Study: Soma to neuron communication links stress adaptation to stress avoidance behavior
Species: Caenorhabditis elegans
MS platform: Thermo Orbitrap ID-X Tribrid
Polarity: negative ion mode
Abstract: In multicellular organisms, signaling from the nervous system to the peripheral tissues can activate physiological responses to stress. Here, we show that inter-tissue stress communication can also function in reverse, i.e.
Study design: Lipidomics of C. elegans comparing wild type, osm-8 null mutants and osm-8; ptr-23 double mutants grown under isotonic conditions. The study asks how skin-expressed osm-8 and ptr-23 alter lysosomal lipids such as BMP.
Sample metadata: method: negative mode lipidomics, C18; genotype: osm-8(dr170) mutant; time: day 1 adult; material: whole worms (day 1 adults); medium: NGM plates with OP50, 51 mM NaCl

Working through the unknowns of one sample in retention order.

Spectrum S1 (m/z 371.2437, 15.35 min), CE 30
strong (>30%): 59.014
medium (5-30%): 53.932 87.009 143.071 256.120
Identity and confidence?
Fragments: 143.071 C7H11O3-, 87.009 C3H3O3-, 59.014 C2H3O2-. Best ion formula, uncertain: C20H35O6-. Estimated probability 0.81. The spectrum may be mixed.

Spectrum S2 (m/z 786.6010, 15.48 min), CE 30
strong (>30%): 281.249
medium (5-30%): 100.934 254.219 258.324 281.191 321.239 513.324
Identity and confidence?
Main product ions: 281.249 C18H33O2-, 281.191 C20H25O-. Best ion formula, uncertain: C44H85NO8P-. Estimated probability 0.78.

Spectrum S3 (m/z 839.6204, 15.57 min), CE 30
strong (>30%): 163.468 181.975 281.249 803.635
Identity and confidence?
Best ion formula, uncertain: C45H89ClNO10-. The selected precursor is its M+1 isotope peak.
